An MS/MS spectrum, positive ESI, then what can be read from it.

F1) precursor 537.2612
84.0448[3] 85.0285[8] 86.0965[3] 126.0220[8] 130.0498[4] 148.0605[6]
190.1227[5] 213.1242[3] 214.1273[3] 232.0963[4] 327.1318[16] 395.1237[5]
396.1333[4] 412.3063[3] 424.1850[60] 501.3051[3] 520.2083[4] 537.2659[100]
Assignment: Small ions: 130.0498 C5H8NO3+, 86.0965 C5H12N+, 85.0285 C4H5O2+. Elutes at 204 s.

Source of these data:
Source: Mus musculus
Acquired on: Q Exactive
Material: feces
Study: IHCair BSH mouse fecal QE
Repository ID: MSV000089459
